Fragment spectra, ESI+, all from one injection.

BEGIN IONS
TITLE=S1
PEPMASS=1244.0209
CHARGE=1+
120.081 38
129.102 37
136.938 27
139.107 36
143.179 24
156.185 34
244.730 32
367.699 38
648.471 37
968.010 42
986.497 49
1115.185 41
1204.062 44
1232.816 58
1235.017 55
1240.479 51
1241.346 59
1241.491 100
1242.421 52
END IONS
Fragments with one fitting formula: 129.102 C6H13N2O+, 120.081 C8H10N+. Commonly read as 120.081 (phenylalanine immonium), though other structures fit. Retention time: 17.7 min.

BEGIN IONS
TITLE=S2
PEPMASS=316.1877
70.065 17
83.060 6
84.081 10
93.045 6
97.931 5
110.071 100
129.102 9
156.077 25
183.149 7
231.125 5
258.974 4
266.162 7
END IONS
Fragments with one fitting formula: 156.077 C6H10N3O2+, 129.102 C6H13N2O+, 110.071 C5H8N3+, 93.045 C5H5N2+, 84.081 C5H10N+, 83.060 C4H7N2+, 70.065 C4H8N+. Commonly read as 110.071 (histidine immonium), 70.065 (proline immonium), though other structures fit. Retention time: 17.8 min.

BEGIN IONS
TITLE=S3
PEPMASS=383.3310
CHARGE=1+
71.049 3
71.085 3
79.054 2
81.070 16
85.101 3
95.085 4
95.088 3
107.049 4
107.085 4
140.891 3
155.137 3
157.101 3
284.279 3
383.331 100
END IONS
C27H43O+; most likely C27H42O as [M+H]+. No structure assigned. Estimated probability 0.80. Retention time: 17.9 min.
Fragment ions: 71.049 = C4H7O+ | 71.085 = C5H11+ | 79.054 = C6H7+ | 81.070 = C6H9+ | 85.101 = C6H13+ | 95.085 = C7H11+ | 107.049 = C7H7O+ | 107.085 = C8H11+ | 157.101 = C12H13+ | 383.331 = precursor
Ranked candidates for C27H42O [M+H]+: 3,5-cholestadien-7-one, CC(C)CCCC(C)C1CCC2C3C(=O)C=C4C=CCCC4(C)C3CCC12C (27%) | CC(C)CCCC(C)C1CCC2C3=CC=C4CC(=O)CCC4(C)C3CCC21C (15%) | other (58%)

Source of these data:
Instrument: Orbitrap Fusion Lumos
Preparation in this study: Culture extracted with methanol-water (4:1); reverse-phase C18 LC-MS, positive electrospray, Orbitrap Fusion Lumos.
Run type: pooled QC
Method: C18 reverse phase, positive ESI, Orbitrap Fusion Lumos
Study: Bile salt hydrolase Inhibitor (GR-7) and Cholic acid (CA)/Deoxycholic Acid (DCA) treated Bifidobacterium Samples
